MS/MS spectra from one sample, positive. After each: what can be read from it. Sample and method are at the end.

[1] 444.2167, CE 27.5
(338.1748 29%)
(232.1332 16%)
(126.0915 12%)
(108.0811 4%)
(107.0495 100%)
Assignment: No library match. Candidate ion formulas, none certain: C20H34N3O6S+ (94% of fragment height). Small ions: 126.0915 C7H12NO+, 107.0495 C7H7O+.

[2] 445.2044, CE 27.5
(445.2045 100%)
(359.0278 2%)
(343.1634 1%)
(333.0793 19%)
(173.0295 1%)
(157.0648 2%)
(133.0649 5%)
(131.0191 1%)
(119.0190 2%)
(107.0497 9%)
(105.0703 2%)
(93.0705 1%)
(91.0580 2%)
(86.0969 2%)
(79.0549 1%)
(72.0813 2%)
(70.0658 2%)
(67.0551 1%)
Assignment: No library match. No formula scored well. Small ions: 157.0648 C11H9O+, 107.0497 C7H7O+, 105.0703 C8H9+, 93.0705 C7H9+, 86.0969 C5H12N+, 79.0549 C6H7+, 72.0813 C4H10N+, 70.0658 C4H8N+.

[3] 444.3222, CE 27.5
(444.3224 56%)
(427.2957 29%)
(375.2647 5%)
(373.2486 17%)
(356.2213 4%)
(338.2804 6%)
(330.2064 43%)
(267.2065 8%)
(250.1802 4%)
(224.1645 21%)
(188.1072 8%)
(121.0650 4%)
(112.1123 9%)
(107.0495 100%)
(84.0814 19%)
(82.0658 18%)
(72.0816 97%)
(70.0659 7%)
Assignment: Best ion formula, uncertain: C26H42N3O3+.
Peak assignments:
  444.3224 precursor
  427.2957 C26H39N2O3+ (loss of NH3)
  375.2647 C22H35N2O3+ (loss of C4H7N)
  373.2486 C22H33N2O3+ (loss of C4H9N)
  338.2804 C19H36N3O2+ (loss of C7H6O)
  330.2064 C20H28NO3+ (loss of C6H14N2)
  267.2065 C15H27N2O2+ (loss of C11H15NO)
  250.1802 C15H24NO2+ (loss of C11H18N2O)
  224.1645 C13H22NO2+
  188.1072 C12H14NO+
  121.0650 C8H9O+
  112.1123 C7H14N+
  107.0495 C7H7O+
  84.0814 C5H10N+
  82.0658 C5H8N+
  72.0816 C4H10N+
  70.0659 C4H8N+

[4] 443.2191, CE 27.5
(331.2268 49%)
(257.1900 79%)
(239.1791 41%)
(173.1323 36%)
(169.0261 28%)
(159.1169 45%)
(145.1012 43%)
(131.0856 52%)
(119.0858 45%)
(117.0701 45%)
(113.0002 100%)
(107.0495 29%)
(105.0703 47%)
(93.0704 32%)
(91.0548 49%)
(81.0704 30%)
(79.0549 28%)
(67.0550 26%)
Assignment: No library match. Candidate ion formulas, none certain: C22H36O7P+ (86% of fragment height). Small ions: 159.1169 C12H15+, 145.1012 C11H13+, 131.0856 C10H11+, 119.0858 C9H11+, 117.0701 C9H9+, 107.0495 C7H7O+, 105.0703 C8H9+, 93.0704 C7H9+, 91.0548 C7H7+, 81.0704 C6H9+, 79.0549 C6H7+. Often a marker: 91.0548 (benzyl or tropylium); isomers are possible.

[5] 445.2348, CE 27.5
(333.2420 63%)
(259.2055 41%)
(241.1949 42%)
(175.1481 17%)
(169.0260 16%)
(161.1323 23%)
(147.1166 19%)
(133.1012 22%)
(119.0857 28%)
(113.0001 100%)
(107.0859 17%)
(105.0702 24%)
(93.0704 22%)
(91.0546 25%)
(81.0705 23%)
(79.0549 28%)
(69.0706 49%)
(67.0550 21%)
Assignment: Ion C22H38O7P+, likely [M+H]+ of C22H37O7P; structure open.
Structure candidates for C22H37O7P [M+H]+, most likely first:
  CCC=CCC=CCC=CCC=CCCCCC(=O)OCC(O)COP(=O)(O)OC (in silico) 0.08
  CCC=CCC=CCC=CCC=CCCCCC(=O)OC(CO)COP(=O)(O)OC (in silico) 0.03
  none of these 0.89
Peak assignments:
  259.2055 C18H27O+ (loss of C4H11O6P)
  241.1949 C18H25+
  175.1481 C13H19+
  169.0260 C4H10O5P+
  161.1323 C12H17+
  147.1166 C11H15+
  133.1012 C10H13+
  119.0857 C9H11+
  113.0001 CH6O4P+
  107.0859 C8H11+
  105.0702 C8H9+
  93.0704 C7H9+
  91.0546 C7H7+
  81.0705 C6H9+
  79.0549 C6H7+
  69.0706 C5H9+
  67.0550 C5H7+

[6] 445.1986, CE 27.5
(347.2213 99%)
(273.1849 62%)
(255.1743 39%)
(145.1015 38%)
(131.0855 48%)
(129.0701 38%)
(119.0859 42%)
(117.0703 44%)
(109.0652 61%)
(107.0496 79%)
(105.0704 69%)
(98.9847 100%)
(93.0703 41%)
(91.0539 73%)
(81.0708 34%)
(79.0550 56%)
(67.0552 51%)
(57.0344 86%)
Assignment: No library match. No formula scored well. Small ions: 145.1015 C11H13+, 131.0855 C10H11+, 129.0701 C10H9+, 119.0859 C9H11+, 117.0703 C9H9+, 109.0652 C7H9O+, 107.0496 C7H7O+, 105.0704 C8H9+, 93.0703 C7H9+.

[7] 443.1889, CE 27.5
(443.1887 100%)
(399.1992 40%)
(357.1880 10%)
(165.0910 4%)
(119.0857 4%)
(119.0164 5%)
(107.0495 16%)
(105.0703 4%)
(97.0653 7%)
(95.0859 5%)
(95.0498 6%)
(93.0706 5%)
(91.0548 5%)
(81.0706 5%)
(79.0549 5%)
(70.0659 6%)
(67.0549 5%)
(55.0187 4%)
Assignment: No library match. No formula scored well. Mass differences fit CO2 to 399.1992. Small ions: 119.0857 C9H11+, 107.0495 C7H7O+, 105.0703 C8H9+, 97.0653 C6H9O+, 95.0859 C7H11+, 95.0498 C6H7O+, 93.0706 C7H9+, 91.0548 C7H7+, 81.0706 C6H9+, 79.0549 C6H7+, 67.0549 C5H7+.

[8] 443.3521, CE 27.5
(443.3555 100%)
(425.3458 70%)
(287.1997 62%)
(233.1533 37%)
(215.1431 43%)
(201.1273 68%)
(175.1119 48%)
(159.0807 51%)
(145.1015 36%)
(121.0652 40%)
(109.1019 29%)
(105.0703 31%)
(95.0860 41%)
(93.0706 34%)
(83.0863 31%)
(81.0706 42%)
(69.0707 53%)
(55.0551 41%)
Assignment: The ion is C29H47O3+.
Peak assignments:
  443.3555 precursor
  233.1533 C15H21O2+
  215.1431 C15H19O+
  201.1273 C14H17O+
  175.1119 C12H15O+
  159.0807 C11H11O+
  145.1015 C11H13+
  121.0652 C8H9O+
  109.1019 C8H13+
  105.0703 C8H9+
  95.0860 C7H11+
  93.0706 C7H9+
  83.0863 C6H11+
  81.0706 C6H9+
  69.0707 C5H9+
  55.0551 C4H7+

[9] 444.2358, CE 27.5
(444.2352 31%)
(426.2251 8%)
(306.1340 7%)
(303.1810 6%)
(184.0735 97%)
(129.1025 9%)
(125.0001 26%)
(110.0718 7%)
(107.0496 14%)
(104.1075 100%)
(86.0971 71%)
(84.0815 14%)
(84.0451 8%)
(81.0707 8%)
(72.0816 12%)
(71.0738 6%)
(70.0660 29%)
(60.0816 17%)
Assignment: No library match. Candidate ion formulas, none certain: C23H35NNaO6+ (68% of fragment height). Small ions: 129.1025 C6H13N2O+, 110.0718 C5H8N3+, 107.0496 C7H7O+, 104.1075 C5H14NO+, 86.0971 C5H12N+, 84.0815 C5H10N+, 84.0451 C4H6NO+. Often a marker: 104.1075 (choline); isomers are possible.

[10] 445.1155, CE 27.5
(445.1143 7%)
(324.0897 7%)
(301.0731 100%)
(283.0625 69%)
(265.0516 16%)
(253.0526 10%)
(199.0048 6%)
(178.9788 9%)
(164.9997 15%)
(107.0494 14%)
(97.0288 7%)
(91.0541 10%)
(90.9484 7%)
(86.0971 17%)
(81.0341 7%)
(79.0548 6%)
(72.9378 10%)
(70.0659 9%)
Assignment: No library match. No formula scored well. Mass differences fit C6H10O5 to 283.0625. Small ions: 107.0494 C7H7O+, 97.0288 C5H5O2+, 91.0541 C7H7+, 86.0971 C5H12N+, 81.0341 C5H5O+, 79.0548 C6H7+. Often a marker: 86.0971 (leucine or isoleucine immonium); isomers are possible.

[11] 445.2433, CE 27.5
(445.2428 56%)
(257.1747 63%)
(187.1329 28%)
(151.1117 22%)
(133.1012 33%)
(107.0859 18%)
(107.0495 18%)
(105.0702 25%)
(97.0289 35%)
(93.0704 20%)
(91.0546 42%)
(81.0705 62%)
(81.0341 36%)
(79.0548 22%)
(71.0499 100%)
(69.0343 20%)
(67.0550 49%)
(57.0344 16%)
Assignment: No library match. No formula scored well. Small ions: 151.1117 C10H15O+, 133.1012 C10H13+, 107.0859 C8H11+, 107.0495 C7H7O+, 105.0702 C8H9+, 97.0289 C5H5O2+, 93.0704 C7H9+, 91.0546 C7H7+, 81.0705 C6H9+, 81.0341 C5H5O+, 79.0548 C6H7+. Often a marker: 91.0546 (benzyl or tropylium); isomers are possible.

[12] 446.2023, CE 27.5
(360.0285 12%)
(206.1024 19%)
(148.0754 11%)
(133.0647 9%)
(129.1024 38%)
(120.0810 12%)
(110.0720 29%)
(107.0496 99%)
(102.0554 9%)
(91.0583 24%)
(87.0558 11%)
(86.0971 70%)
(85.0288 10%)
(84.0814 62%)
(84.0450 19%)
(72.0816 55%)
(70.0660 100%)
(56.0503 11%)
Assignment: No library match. No formula scored well. Small ions: 133.0647 C9H9O+, 129.1024 C6H13N2O+, 120.0810 C8H10N+, 110.0720 C5H8N3+, 107.0496 C7H7O+, 102.0554 C4H8NO2+, 87.0558 C3H7N2O+, 86.0971 C5H12N+, 85.0288 C4H5O2+, 84.0814 C5H10N+, 84.0450 C4H6NO+. Often a marker: 110.0720 (histidine immonium), 84.0814 (lysine or pipecolate immonium), 84.0450 (glutamate or glutamine fragment); isomers are possible.

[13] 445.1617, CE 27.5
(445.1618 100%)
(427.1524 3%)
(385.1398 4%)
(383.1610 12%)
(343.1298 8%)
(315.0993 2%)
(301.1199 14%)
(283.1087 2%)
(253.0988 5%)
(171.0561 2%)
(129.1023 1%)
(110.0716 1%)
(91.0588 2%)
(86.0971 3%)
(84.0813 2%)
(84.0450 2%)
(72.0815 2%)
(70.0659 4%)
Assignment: Reads as metal adduct ion.

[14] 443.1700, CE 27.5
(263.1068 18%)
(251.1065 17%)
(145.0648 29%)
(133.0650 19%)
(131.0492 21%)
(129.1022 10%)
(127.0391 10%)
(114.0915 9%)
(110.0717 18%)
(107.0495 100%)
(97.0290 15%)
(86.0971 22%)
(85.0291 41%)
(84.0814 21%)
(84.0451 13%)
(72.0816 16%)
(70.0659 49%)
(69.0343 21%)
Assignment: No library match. No formula scored well. Mass differences fit C6H12O6 to 263.1068. Small ions: 145.0648 C10H9O+, 129.1022 C6H13N2O+, 127.0391 C6H7O3+, 114.0915 C6H12NO+, 110.0717 C5H8N3+, 107.0495 C7H7O+, 97.0290 C5H5O2+, 86.0971 C5H12N+, 85.0291 C4H5O2+, 84.0814 C5H10N+, 84.0451 C4H6NO+. Often a marker: 110.0717 (histidine immonium), 84.0814 (lysine or pipecolate immonium); isomers are possible.

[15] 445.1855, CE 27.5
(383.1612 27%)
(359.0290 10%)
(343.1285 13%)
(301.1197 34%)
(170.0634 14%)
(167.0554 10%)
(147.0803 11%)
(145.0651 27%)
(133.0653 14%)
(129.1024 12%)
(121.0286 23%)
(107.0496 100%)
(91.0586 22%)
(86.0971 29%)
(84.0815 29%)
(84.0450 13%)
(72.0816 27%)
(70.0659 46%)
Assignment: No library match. No formula scored well. Small ions: 147.0803 C10H11O+, 129.1024 C6H13N2O+, 107.0496 C7H7O+, 86.0971 C5H12N+, 84.0815 C5H10N+, 84.0450 C4H6NO+. Often a marker: 86.0971 (leucine or isoleucine immonium), 84.0815 (lysine or pipecolate immonium); isomers are possible.

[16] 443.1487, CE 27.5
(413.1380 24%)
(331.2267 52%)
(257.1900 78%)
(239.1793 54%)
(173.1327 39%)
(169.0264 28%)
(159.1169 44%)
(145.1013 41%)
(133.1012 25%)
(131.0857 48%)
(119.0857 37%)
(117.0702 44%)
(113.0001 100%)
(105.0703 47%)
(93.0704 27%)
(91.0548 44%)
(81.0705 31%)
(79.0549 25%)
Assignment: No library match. No formula scored well. Small ions: 173.1327 C13H17+, 159.1169 C12H15+, 145.1013 C11H13+, 133.1012 C10H13+, 131.0857 C10H11+, 119.0857 C9H11+, 117.0702 C9H9+, 105.0703 C8H9+, 93.0704 C7H9+, 91.0548 C7H7+, 81.0705 C6H9+, 79.0549 C6H7+. Often a marker: 91.0548 (benzyl or tropylium); isomers are possible.

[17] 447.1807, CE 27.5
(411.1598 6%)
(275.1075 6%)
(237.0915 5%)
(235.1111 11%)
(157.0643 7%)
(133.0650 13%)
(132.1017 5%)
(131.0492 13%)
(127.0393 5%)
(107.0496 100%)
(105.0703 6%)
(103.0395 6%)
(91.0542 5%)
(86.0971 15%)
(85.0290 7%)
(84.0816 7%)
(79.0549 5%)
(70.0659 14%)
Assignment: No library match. No formula scored well. Small ions: 127.0393 C6H7O3+, 107.0496 C7H7O+, 105.0703 C8H9+, 103.0395 C4H7O3+, 91.0542 C7H7+, 86.0971 C5H12N+, 85.0290 C4H5O2+, 79.0549 C6H7+. Often a marker: 86.0971 (leucine or isoleucine immonium); isomers are possible.

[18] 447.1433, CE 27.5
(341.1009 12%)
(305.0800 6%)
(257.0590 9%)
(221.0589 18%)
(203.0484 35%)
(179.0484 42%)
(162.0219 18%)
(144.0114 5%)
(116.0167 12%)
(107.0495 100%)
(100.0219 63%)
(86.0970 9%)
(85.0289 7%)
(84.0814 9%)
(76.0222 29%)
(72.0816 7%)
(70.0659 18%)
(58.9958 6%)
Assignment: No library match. Candidate ion formulas, none certain: C18H27N2O9S+ (81% of fragment height). Small ions: 107.0495 C7H7O+, 86.0970 C5H12N+, 85.0289 C4H5O2+, 84.0814 C5H10N+.

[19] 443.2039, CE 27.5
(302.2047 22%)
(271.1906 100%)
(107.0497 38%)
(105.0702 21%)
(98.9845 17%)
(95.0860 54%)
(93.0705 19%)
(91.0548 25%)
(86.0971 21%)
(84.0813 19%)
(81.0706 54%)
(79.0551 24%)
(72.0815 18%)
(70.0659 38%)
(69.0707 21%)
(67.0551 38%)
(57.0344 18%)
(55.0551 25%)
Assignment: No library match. No formula scored well. Small ions: 107.0497 C7H7O+, 105.0702 C8H9+, 95.0860 C7H11+, 93.0705 C7H9+, 91.0548 C7H7+, 86.0971 C5H12N+, 84.0813 C5H10N+, 81.0706 C6H9+, 72.0815 C4H10N+. Often a marker: 91.0548 (benzyl or tropylium), 84.0813 (lysine or pipecolate immonium); isomers are possible.

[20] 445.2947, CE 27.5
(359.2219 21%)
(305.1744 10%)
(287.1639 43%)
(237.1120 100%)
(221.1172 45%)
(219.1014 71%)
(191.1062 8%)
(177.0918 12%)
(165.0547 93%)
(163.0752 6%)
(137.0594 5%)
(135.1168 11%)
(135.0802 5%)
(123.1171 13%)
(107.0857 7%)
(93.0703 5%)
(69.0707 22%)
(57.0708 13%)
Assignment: Tentatively C=C(C)C1CCC(C)(O)C1CC1=C(O)C(C)(CC=C(C)C)C(=O)C(C(=O)C(C)CC)=C1O or a related isomer (C27H40O5, [M+H]+).
Structure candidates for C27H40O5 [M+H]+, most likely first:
  C=C(C)C1CCC(C)(O)C1CC1=C(O)C(C)(CC=C(C)C)C(=O)C(C(=O)C(C)CC)=C1O 0.20
  CCC(C)C(=O)C1=C(O)C2=C(OC(C)(C)C3CCC(C)(O)C3C2)C(C)(CC=C(C)C)C1=O 0.10
  CCC(C)C(=O)C1=C(O)C(C)=C2OC(C(C)(O)CCC=C(C)C)CC2(CC=C(C)C)C1=O 0.04
  C=C(C)C1CCC(C)(O)C1CC1=C(O)C(C)(CC=C(C)C)C(=O)C(C(=O)CC(C)C)=C1O 0.04
  none of these 0.62
Peak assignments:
  359.2219 C22H31O4+ (loss of C5H10O)
  237.1120 C13H17O4+
  221.1172 C13H17O3+
  219.1014 C13H15O3+
  191.1062 C12H15O2+
  177.0918 C11H13O2+
  165.0547 C9H9O3+
  163.0752 C10H11O2+
  137.0594 C8H9O2+
  135.1168 C10H15+
  135.0802 C9H11O+
  123.1171 C9H15+
  107.0857 C8H11+
  93.0703 C7H9+
  69.0707 C5H9+
  57.0708 C4H9+

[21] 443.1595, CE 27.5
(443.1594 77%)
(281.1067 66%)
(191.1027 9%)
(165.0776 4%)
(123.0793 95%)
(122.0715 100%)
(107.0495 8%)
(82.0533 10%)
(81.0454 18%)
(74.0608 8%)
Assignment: Best ion formula, uncertain: C18H27N4O7S+.
Structure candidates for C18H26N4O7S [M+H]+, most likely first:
  Cc1ncc(Cn2c(C)c(CCOC3OC(CO)C(O)C(O)C3O)sc2=O)c(N)n1 (in silico) 0.17
  none of these 0.83
Peak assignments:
  443.1594 precursor
  191.1027 C7H15N2O4+
  165.0776 C7H9N4O+
  123.0793 C6H9N3+•
  122.0715 C6H8N3+
  107.0495 C7H7O+
  81.0454 C4H5N2+
  74.0608 C3H8NO+

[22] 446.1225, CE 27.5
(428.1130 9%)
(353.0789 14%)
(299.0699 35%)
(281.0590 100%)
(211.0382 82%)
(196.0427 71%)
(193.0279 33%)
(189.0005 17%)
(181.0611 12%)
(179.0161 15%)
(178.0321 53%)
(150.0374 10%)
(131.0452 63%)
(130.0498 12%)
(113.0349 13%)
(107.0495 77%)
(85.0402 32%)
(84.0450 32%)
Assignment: Ion C17H24N3O9S+, likely [M+H]+ of C17H23N3O9S; structure open. Likely class: Carboxylic acids and derivatives.
Structure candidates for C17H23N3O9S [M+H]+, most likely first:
  NC(CCC(=O)NC(CS(=O)(=O)Cc1ccc(O)cc1)C(=O)NCC(=O)O)C(=O)O (in silico) 0.11
  none of these 0.89
Peak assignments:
  428.1130 C17H22N3O8S+ (loss of H2O)
  353.0789 C12H19NO9S+•
  299.0699 C12H15N2O5S+ (loss of C5H9NO4)
  281.0590 C12H13N2O4S+ (loss of C5H11NO5)
  196.0427 C9H10NO2S+
  193.0279 C5H9N2O4S+
  181.0611 C8H9N2O3+
  179.0161 C9H7O2S+
  178.0321 C9H8NOS+
  150.0374 C8H8NS+
  131.0452 C4H7N2O3+
  130.0498 C5H8NO3+
  113.0349 C4H5N2O2+
  107.0495 C7H7O+
  85.0402 C3H5N2O+
  84.0450 C4H6NO+

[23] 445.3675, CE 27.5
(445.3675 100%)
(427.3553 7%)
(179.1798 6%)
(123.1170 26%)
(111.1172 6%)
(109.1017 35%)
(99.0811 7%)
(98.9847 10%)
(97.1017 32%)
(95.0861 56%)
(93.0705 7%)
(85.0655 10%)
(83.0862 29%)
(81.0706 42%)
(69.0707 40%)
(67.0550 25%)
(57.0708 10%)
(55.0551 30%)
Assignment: Best ion formula, uncertain: C29H49O3+.
Peak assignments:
  445.3675 precursor
  179.1798 C13H23+
  123.1170 C9H15+
  111.1172 C8H15+
  109.1017 C8H13+
  99.0811 C6H11O+
  97.1017 C7H13+
  95.0861 C7H11+
  93.0705 C7H9+
  85.0655 C5H9O+
  83.0862 C6H11+
  81.0706 C6H9+
  69.0707 C5H9+
  67.0550 C5H7+
  57.0708 C4H9+
  55.0551 C4H7+

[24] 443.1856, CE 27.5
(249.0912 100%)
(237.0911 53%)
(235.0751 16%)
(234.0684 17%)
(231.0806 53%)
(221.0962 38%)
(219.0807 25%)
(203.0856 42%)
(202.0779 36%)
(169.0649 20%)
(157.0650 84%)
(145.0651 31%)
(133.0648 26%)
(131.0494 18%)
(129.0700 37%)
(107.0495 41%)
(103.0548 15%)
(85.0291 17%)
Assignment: Reads as calcium adduct ion (CaC16H37NO8S+).

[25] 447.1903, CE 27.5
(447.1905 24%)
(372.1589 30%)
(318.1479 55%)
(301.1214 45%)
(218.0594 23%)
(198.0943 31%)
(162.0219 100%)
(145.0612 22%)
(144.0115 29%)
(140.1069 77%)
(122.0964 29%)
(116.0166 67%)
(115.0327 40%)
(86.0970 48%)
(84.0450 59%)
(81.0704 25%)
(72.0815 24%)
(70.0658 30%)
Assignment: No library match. Candidate ion formulas, none certain: C18H31N4O7S+ (85% of fragment height). Mass differences fit C2H5NO2 to 372.1589, C5H7NO3 to 318.1479. Small ions: 145.0612 C5H9N2O3+, 140.1069 C8H14NO+, 122.0964 C8H12N+, 86.0970 C5H12N+, 84.0450 C4H6NO+, 81.0704 C6H9+, 72.0815 C4H10N+, 70.0658 C4H8N+. Often a marker: 84.0450 (glutamate or glutamine fragment), 70.0658 (proline immonium); isomers are possible.

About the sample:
Study organism: Cucurbita moschata
MS platform: Q Exactive
Data set: Reference metabolome of Cucurbita moschata, several tissues, redundant spectra removed
